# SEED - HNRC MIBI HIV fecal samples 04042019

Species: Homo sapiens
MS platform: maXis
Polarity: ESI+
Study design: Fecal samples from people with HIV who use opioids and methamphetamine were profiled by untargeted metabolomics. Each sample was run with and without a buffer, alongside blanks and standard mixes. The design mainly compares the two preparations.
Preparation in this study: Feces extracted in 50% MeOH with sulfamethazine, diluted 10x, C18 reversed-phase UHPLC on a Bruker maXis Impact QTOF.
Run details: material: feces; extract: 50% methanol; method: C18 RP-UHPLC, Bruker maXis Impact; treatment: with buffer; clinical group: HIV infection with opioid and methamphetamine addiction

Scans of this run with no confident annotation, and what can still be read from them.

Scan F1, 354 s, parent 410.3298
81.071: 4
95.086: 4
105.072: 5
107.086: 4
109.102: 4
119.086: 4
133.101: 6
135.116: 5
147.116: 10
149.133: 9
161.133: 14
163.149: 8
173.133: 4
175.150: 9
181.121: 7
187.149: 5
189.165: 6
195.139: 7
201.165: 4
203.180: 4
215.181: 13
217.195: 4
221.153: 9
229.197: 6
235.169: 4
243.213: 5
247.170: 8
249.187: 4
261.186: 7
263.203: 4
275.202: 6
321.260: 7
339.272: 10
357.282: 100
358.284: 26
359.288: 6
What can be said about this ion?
Ion formula C24H44NO4+; adduct and structure open.

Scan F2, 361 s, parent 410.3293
107.083: 6
109.103: 8
121.103: 11
133.102: 12 <C10H13+>
135.118: 10
145.103: 6
147.119: 17
159.119: 9
161.132: 13 <C12H17+>
163.150: 13
175.152: 11
177.127: 9 <C12H17O+>
187.148: 8 <C14H19+>
193.122: 9 <C12H17O2+>
195.136: 9
197.132: 8 <C15H17+>
199.149: 7 <C15H19+>
213.165: 7
215.178: 8 <C16H23+>
219.178: 6
221.155: 9
235.170: 9 <C15H23O2+>
243.215: 7
247.172: 12
248.169: 6
249.176: 6
261.189: 9
285.229: 9
287.199: 6
337.258: 12 <C20H35NO3+•>
340.275: 12 <C24H36O+•>
355.267: 23
356.268: 10
357.280: 100 <C24H37O2+>
358.286: 29
359.293: 7
What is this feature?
Best ion formula, uncertain: C24H44NO4+. Class: Steroids and steroid derivatives.

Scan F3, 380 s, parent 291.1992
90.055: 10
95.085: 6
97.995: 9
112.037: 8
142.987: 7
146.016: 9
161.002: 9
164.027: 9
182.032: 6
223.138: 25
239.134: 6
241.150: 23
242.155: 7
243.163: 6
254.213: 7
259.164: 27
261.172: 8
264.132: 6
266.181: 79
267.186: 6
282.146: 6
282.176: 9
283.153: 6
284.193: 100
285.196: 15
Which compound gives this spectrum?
Neutral losses: C5H8 to 223.138. Fragments with one fitting formula: 90.055 C3H8NO2+.

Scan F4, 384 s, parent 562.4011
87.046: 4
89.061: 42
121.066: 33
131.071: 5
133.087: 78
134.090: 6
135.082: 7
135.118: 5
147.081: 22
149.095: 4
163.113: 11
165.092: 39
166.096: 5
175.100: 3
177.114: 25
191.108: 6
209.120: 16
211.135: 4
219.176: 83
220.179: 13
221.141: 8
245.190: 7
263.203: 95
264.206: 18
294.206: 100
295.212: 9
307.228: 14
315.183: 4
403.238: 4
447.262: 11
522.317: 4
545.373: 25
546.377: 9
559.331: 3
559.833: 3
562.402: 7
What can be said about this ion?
Neutral losses: NH3 to 545.373. Fragments with one fitting formula: 89.061 C4H9O2+. Commonly read as 89.061 (polyethylene glycol unit), though other structures fit.

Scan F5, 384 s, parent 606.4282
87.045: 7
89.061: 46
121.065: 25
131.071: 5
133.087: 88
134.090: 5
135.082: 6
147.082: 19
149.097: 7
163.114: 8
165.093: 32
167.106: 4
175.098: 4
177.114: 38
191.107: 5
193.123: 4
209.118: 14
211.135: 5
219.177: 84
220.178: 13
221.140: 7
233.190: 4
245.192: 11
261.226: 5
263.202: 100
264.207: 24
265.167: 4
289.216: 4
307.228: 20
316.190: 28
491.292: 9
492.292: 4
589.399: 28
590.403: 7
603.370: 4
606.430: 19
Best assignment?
Neutral losses: NH3 to 589.399. Fragments with one fitting formula: 149.097 C10H13O+, 121.065 C8H9O+, 89.061 C4H9O2+, 87.045 C4H7O2+. Commonly read as 89.061 (polyethylene glycol unit), though other structures fit.

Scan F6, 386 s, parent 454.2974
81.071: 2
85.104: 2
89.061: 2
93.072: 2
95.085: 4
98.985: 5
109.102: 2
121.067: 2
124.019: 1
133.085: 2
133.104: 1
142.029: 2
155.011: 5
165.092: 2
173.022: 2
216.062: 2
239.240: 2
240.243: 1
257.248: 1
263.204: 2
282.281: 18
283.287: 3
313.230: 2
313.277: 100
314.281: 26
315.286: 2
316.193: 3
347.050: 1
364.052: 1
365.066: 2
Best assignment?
Probably LPE 16:0, C21H44NO7P, as [M+H]+.

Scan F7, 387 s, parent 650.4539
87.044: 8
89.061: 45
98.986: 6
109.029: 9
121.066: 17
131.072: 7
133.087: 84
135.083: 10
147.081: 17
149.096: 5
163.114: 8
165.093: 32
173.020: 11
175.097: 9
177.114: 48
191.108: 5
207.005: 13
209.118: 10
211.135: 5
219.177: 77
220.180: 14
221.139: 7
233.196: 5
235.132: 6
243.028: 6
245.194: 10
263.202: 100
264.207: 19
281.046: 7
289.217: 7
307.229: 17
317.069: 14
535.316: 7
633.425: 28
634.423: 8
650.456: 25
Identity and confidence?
Neutral losses: NH3 to 633.425. Fragments with one fitting formula: 109.029 C6H5O2+, 89.061 C4H9O2+, 87.044 C4H7O2+. Commonly read as 89.061 (polyethylene glycol unit), though other structures fit.

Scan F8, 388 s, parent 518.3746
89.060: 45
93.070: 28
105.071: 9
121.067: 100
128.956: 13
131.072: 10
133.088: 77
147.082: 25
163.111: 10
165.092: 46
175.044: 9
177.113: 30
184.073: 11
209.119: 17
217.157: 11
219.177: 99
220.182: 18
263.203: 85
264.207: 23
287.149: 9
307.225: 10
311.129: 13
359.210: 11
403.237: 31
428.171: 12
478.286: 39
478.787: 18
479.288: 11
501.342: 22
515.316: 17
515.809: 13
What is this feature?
Fragments with one fitting formula: 165.092 C10H13O2+, 105.071 C8H9+, 93.070 C7H9+, 89.060 C4H9O2+. Commonly read as 89.060 (polyethylene glycol unit), though other structures fit.

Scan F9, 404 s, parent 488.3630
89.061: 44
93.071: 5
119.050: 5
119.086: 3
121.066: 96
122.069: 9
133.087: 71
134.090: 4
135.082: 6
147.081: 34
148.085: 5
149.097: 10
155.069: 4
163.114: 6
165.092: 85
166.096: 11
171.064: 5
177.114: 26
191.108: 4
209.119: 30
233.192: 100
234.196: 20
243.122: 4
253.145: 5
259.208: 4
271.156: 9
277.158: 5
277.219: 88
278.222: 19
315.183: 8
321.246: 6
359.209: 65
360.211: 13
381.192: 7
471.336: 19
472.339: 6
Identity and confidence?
Neutral losses: NH3 to 471.336. Fragments with one fitting formula: 121.066 C8H9O+, 89.061 C4H9O2+. Commonly read as 89.061 (polyethylene glycol unit), though other structures fit.

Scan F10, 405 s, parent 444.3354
89.060: 30
91.056: 3
93.071: 5 <C7H9+>
103.054: 3
111.042: 3
119.051: 3
119.086: 4
121.065: 100 <C8H9O+>
122.069: 9
127.038: 5 <C6H7O3+>
133.087: 43
134.090: 4
135.082: 3
135.117: 2
147.081: 18 <C10H11O+>
149.096: 6 <C10H13O+>
150.066: 2
156.078: 3
163.112: 4
165.092: 65 <C10H13O2+>
166.096: 10
171.064: 4
177.115: 12
199.095: 4 <C10H15O4+>
209.118: 22 <C12H17O3+>
215.092: 4
227.129: 5 <C12H19O4+>
233.192: 47
234.197: 10
271.155: 5 <C14H23O5+>
277.219: 30
278.222: 9
315.182: 66 <C16H27O6+>
316.186: 13
337.165: 11
427.307: 7 <C24H43O6+>
Best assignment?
Tentatively CC(C)(C)CC(C)(C)c1ccc(OCCOCCOCCOCCOCCO)cc1 (C24H42O6, [M+NH4]+). Class: Benzene and substituted derivatives.
Structure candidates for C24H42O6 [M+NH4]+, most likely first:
CC(C)(C)CC(C)(C)c1ccc(OCCOCCOCCOCCOCCO)cc1, p=68%
CCCCCC(C)(C)c1ccc(OCCOCCOCCOCCOCCO)cc1, p=4%
something else, p=28%

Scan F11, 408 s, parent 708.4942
87.044: 6 <C4H7O2+>
89.060: 55 <C4H9O2+>
121.065: 24 <C8H9O+>
131.071: 9 <C6H11O3+>
133.087: 100 <C6H13O3+>
134.090: 12
135.085: 6
147.081: 23 <C10H11O+>
149.097: 16
163.112: 14 <C11H15O+>
165.092: 36 <C10H13O2+>
175.097: 12 <C8H15O4+>
177.113: 50 <C8H17O4+>
178.116: 6
191.106: 6 <C12H15O2+>
193.122: 9 <C12H17O2+>
209.118: 19 <C12H17O3+>
211.133: 6 <C12H19O3+>
221.139: 15 <C10H21O5+>
233.191: 51 <C16H25O+>
234.192: 8
235.135: 5
255.161: 6
259.203: 8
275.239: 5
277.217: 99 <C18H29O2+>
278.222: 27
303.233: 7 <C20H31O2+>
309.193: 6
321.246: 18 <C23H31N+•>
322.244: 6
579.343: 11
625.389: 8
691.466: 30 <C36H67O12+>
692.466: 17
708.493: 55 <C36H70NO12+ precursor>
Best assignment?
C36H70NO12+; most likely C36H66O12 as [M+NH4]+. No structure assigned.
Structure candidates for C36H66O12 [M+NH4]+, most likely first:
Octoxynol-11, CC(C)(C)CC(C)(C)c1ccc(OCCOCCOCCOCCOCCOCCOCCOCCOCCOCCOCCO)cc1, p=41%
CCCCCCCCc1ccc(OCCOCCOCCOCCOCCOCCOCCOCCOCCOCCOCCO)cc1, p=20%
something else, p=39%

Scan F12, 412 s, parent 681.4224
89.061: 1
121.064: 1 <C8H9O+>
133.086: 3 <C6H13O3+>
145.087: 1 <C7H13O3+>
165.092: 1 <C10H13O2+>
177.113: 2 <C8H17O4+>
247.208: 2
248.206: 1
291.232: 2 <C19H31O2+>
661.454: 1
662.458: 1
678.479: 2
679.479: 1
681.422: 100 <C35H62NaO11+ precursor>
Annotation?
C35H62NaO11+; most likely C35H62O11 as [M+Na]+. No structure assigned. This ion alone may not settle the call.

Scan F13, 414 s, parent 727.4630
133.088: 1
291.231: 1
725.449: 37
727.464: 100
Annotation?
Best ion formula, uncertain: C37H68NaO12+. This scan alone may not settle the call.

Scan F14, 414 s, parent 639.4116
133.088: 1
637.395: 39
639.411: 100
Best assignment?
Ion formula C33H60NaO10+; adduct and structure open. This ion alone may not settle the call.

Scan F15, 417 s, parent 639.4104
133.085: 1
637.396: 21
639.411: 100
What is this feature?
Ion formula C33H60NaO10+; adduct and structure open. This ion alone may not settle the call.

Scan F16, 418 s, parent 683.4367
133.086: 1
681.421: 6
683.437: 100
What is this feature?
Best ion formula, uncertain: C35H64NaO11+. This ion alone may not settle the call.
